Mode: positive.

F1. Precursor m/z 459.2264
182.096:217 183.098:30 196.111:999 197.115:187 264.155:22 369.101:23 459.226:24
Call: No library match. Ranked ion formulas (unconfirmed): C20H35N4O6S+, score 0.12. Observed at 262 s.

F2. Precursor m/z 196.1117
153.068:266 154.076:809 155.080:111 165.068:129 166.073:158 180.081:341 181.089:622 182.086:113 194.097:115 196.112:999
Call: Best ion formula, uncertain: C14H14N+. The call may need more than this one scan. Observed at 286 s.

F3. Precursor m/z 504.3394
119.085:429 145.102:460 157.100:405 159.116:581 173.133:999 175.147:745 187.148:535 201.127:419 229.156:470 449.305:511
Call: Composition C30H47O6+; not identified further. What was isolated is the M+1 isotope of that ion. Observed at 297 s.

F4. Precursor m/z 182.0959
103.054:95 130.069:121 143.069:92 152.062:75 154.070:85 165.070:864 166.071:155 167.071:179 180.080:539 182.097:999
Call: Best ion formula, uncertain: C13H12N+. The call may need more than this one scan. Observed at 319 s.

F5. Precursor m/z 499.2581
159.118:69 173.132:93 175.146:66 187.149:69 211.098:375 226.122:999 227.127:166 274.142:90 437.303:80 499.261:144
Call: C31H35N2O4+; most likely C31H34N2O4 as [M+H]+. No structure assigned. This scan alone may not settle the call. Confidence 0.81. Observed at 340 s.
Ranked candidates for C31H34N2O4 [M+H]+: CN(C)c1ccc(-c2ccc(CN(C(=O)C3CCCCC3)c3cccc(C=CC(=O)OO)c3)cc2)cc1 (in silico) 0.09 | COC(=O)C=Cc1cccc(N(Cc2ccc(-c3ccc(N(C)C)cc3)cc2)C(=O)C2CCOCC2)c1 0.06 | other 0.85

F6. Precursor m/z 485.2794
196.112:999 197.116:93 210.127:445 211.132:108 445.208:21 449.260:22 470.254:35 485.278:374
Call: Best ion formula, uncertain: C31H37N2O3+. Confidence 0.60. Observed at 360 s.
Ranked candidates for C31H36N2O3 [M+H]+: CN(C)c1ccc(-c2ccc(CN(C(=O)C3CCCCC3)C(Cc3ccccc3)C(=O)O)cc2)cc1 (in silico) 0.12 | other 0.88

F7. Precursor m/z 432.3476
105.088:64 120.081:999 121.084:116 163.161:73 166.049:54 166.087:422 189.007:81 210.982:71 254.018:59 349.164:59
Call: C27H46NO3+; most likely C27H45NO3 as [M+H]+. No structure assigned. This scan alone may not settle the call. Confidence 0.78. Observed at 523 s.

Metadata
Species: Mus musculus
Instrument: impact
Sample: material: caecum tissue; extract: methanol-water (1:1); method: C18 RP-UHPLC, Bruker Maxis Impact, positive ESI; health: healthy
Dataset: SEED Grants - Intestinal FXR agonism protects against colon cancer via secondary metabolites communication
Keywords: SEED Grants, Mouse, GNPS, Metabolomics
